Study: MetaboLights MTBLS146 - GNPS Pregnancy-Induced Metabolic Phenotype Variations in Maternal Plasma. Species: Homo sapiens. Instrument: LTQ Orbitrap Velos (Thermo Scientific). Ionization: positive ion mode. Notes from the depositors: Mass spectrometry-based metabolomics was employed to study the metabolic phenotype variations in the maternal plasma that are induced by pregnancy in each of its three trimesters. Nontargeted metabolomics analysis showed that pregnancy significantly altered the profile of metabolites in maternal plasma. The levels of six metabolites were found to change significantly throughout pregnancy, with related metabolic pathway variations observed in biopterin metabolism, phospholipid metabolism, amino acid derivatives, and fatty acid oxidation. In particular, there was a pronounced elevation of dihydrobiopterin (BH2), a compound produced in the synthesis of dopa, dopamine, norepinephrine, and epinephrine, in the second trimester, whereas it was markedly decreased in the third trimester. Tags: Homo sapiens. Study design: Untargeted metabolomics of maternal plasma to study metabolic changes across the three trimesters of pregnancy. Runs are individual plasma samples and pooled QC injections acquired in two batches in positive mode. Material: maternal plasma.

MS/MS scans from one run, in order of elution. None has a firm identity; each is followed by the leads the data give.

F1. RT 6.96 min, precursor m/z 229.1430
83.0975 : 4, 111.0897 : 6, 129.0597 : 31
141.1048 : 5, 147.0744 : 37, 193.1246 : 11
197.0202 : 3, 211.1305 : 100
Ion C12H21O4+, likely [M+H]+ of C12H20O4; structure open.

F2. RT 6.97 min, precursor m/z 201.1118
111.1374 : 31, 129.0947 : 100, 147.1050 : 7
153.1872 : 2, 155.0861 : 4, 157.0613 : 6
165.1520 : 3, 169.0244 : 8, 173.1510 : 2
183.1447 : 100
Tentative composition C10H17O4+. A better scan would help confirm this. Much of the strong signal is not assigned to this ion.

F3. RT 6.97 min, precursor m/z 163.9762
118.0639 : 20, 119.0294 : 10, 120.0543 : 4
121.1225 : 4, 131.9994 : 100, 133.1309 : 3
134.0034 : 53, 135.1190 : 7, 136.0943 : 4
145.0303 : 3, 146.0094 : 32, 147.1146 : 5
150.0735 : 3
Likely inorganic or metal-containing ion. A better scan would help confirm this. Estimated probability 0.75.

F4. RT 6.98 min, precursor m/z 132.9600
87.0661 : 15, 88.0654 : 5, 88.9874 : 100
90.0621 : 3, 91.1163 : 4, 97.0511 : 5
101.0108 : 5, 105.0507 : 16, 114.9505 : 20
Likely inorganic or metal-containing ion. A better scan would help confirm this. Estimated probability 0.78.

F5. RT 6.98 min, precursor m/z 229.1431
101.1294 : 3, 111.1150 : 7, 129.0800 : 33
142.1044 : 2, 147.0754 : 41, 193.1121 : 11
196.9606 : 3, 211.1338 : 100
Ion C12H21O4+, likely [M+H]+ of C12H20O4; structure open. A better scan would help confirm this. Estimated probability 0.74.
Fragment ions: m/z 211.1338 C12H19O3+

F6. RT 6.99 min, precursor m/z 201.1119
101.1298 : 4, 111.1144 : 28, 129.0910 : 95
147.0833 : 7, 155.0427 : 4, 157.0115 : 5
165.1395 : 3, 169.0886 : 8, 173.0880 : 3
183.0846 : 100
Tentative composition C10H17O4+. A better scan would help confirm this. Much of the strong signal is not assigned to this ion.

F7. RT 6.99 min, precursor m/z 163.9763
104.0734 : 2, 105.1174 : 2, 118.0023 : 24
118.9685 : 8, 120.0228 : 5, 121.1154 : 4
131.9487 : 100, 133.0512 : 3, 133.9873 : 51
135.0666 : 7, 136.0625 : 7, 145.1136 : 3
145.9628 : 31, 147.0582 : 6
Likely inorganic or metal-containing ion. A better scan would help confirm this. Estimated probability 0.78.

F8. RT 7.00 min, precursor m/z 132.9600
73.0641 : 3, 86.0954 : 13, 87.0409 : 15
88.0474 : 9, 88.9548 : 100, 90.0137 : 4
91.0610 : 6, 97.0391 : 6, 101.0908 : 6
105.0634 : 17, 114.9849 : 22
Likely inorganic or metal-containing ion. A better scan would help confirm this. Estimated probability 0.78.
